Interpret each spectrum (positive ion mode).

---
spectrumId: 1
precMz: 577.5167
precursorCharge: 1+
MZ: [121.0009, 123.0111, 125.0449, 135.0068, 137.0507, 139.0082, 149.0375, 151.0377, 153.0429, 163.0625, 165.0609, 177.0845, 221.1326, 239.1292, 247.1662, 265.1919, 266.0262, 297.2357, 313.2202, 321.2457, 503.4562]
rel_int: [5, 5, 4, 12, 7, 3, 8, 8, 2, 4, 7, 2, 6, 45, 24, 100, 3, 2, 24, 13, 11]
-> Ion formula C37H69O4+; adduct and structure open. This scan alone may not settle the call. Some main peaks are unassigned, so the spectrum may be mixed. Eluted at 23.2 min.

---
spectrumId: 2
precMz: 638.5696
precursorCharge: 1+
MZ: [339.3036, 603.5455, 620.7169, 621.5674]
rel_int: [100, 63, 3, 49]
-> Best ion formula, uncertain: C39H76NO5+. Estimated probability 0.76. Eluted at 23.3 min.
Peak assignments: 339.3036 = C25H39+

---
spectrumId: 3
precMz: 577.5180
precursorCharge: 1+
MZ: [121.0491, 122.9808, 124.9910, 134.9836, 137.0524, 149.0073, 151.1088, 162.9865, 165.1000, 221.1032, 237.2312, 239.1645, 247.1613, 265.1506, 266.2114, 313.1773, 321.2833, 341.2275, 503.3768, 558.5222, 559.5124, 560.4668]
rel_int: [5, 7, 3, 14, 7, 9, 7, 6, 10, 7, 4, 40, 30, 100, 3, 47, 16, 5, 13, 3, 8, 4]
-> Ion formula C37H69O4+; adduct and structure open. This scan alone may not settle the call. Some main peaks are unassigned, so the spectrum may be mixed. Eluted at 23.3 min.

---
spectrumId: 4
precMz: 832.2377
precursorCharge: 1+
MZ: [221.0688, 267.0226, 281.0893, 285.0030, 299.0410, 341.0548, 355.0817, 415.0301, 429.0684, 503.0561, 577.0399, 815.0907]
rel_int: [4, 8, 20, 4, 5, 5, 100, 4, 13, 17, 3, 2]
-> Likely siloxane background ion. This scan alone may not settle the call. Estimated probability 0.93. Eluted at 23.4 min.

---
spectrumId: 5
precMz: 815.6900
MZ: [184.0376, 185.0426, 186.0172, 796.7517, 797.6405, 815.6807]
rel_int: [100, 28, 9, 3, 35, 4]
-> Best ion formula, uncertain: C47H94N2O6P+. What was isolated is the M+2 isotope of that ion. Estimated probability 0.51. Eluted at 23.4 min.

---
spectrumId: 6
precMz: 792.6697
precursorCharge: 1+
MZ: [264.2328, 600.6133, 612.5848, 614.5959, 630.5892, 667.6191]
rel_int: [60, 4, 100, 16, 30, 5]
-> Probably HexCer 42:2;O2, C48H91NO8, as [M+H-H2O]+. This scan alone may not settle the call. Estimated probability 0.76. Eluted at 23.4 min.
Peak assignments: 264.2328 = C17H30NO+ | 612.5848 = C42H76O2+•

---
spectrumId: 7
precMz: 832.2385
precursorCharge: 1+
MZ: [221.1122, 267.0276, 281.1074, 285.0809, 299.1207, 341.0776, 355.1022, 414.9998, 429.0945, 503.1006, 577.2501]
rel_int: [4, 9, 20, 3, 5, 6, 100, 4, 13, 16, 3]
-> Likely siloxane background ion. This scan alone may not settle the call. Estimated probability 0.93. Eluted at 23.5 min.

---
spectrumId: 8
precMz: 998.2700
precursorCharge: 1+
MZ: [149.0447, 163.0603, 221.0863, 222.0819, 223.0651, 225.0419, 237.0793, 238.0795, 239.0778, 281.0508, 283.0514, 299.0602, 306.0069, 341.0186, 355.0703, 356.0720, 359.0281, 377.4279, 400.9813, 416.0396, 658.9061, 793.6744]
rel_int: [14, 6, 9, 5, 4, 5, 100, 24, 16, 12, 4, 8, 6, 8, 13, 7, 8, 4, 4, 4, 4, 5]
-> Small ions: 163.0603 C6H11O5+, 149.0447 C5H9O5+. Eluted at 23.7 min.

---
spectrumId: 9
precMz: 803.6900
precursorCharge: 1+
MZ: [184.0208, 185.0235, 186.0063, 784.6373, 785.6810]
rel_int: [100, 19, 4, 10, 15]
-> Best ion formula, uncertain: C46H94N2O6P+. What was isolated is the M+2 isotope of that ion. Eluted at 23.9 min.

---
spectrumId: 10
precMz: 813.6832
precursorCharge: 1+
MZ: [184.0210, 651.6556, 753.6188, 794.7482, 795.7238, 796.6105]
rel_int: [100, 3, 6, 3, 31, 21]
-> Best ion formula, uncertain: C47H94N2O6P+. This scan alone may not settle the call. Some main peaks are unassigned, so the spectrum may be mixed. Eluted at 23.9 min.

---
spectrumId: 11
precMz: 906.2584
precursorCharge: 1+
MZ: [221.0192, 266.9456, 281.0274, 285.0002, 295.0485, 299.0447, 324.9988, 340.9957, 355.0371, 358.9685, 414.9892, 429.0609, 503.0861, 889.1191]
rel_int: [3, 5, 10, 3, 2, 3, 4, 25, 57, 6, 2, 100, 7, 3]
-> Likely siloxane background ion. This scan alone may not settle the call. Estimated probability 0.93. Eluted at 24.0 min.

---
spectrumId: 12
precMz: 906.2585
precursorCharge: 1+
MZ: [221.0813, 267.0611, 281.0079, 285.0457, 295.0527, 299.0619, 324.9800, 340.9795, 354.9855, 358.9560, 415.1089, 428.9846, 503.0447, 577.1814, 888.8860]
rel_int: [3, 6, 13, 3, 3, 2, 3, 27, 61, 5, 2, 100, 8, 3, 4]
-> Likely siloxane background ion. This scan alone may not settle the call. Estimated probability 0.93. Eluted at 24.1 min.

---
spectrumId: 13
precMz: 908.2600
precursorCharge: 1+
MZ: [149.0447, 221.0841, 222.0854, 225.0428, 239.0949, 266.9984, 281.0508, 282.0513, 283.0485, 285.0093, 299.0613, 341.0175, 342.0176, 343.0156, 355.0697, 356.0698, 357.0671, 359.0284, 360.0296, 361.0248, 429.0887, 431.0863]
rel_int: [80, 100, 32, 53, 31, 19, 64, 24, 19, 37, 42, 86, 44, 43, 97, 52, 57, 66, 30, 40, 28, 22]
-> Small ions: 149.0447 C5H9O5+. Eluted at 24.1 min.

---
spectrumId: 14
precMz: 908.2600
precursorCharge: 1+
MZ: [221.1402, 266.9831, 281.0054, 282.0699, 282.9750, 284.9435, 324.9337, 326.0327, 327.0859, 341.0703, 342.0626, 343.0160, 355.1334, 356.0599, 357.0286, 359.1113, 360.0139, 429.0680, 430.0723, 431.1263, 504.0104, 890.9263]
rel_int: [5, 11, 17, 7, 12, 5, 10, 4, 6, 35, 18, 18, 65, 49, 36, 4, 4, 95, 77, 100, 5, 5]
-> Likely siloxane background ion. This scan alone may not settle the call. Estimated probability 0.93. Eluted at 24.1 min.

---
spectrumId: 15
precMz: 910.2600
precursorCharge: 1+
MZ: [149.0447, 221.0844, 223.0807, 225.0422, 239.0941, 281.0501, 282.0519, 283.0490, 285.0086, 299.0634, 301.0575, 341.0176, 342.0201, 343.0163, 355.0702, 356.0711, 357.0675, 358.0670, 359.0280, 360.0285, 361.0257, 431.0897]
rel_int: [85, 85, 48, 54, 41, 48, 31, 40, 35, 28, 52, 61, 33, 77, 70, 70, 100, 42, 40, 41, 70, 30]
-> Small ions: 149.0447 C5H9O5+. Eluted at 24.2 min.

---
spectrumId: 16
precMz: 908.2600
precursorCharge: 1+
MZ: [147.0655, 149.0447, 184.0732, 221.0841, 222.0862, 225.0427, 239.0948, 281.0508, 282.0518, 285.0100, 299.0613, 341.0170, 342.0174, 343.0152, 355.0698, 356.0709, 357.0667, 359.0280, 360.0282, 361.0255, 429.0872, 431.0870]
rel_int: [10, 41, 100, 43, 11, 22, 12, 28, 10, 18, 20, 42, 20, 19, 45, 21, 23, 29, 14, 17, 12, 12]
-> Small ions: 149.0447 C5H9O5+, 147.0655 C6H11O4+. Eluted at 24.3 min.

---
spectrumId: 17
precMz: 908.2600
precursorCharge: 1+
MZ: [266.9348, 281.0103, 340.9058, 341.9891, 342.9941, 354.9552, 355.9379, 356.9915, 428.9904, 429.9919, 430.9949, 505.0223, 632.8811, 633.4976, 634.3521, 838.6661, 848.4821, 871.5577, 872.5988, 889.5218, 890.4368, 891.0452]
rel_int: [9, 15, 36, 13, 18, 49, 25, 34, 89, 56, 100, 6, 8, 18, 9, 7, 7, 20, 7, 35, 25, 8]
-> Likely siloxane background ion. This scan alone may not settle the call. Estimated probability 0.93. Eluted at 24.3 min.

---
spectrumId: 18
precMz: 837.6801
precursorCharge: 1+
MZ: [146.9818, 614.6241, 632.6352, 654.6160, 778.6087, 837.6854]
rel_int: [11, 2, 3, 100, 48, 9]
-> Probably SM 42:1;O2, C47H95N2O6P, as [M+Na]+. Estimated probability 0.83. Eluted at 24.3 min.
Peak assignments: 146.9818 = C2H5NaO4P+ | 778.6087 = C44H86NNaO6P+ loss of C3H9N | 837.6854 = precursor

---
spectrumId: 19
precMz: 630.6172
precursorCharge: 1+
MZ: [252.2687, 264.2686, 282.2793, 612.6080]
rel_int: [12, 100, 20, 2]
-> Tentatively the lipid Cer 42:2;O2 (C42H81NO3, [M+H-H2O]+). Estimated probability 0.67. Eluted at 24.4 min.
Peak assignments: 252.2687 = C17H34N+ | 264.2686 = C18H34N+ | 282.2793 = C18H36NO+

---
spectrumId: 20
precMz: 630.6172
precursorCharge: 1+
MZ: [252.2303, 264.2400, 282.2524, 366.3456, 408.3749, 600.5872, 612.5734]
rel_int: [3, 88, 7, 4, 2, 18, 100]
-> Ion formula C42H80NO2+; adduct and structure open. This scan alone may not settle the call. Some main peaks are unassigned, so the spectrum may be mixed. Eluted at 24.4 min.

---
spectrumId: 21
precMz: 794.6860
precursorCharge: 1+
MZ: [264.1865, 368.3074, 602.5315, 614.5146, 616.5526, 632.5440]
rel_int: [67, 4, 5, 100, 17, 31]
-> Ion formula C48H92NO7+; adduct and structure open. This scan alone may not settle the call. Estimated probability 0.97. Eluted at 24.4 min.
Peak assignments: 264.1865 = C20H24+• | 616.5526 = C36H74NO6+ | 632.5440 = C36H74NO7+

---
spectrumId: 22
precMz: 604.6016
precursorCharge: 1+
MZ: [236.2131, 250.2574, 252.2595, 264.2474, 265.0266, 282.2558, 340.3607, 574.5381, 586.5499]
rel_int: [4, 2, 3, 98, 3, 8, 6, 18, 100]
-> Ion formula C40H78NO2+; adduct and structure open. This scan alone may not settle the call. Some main peaks are unassigned, so the spectrum may be mixed. Eluted at 24.4 min.

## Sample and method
Mass spectrometer: LTQ Velos ETD
Study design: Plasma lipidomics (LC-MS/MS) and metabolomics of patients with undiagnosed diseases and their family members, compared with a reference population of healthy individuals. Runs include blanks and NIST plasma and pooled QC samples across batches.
Sample metadata: method: LC-MS/MS lipidomics, positive mode; run type: pooled QC
Study: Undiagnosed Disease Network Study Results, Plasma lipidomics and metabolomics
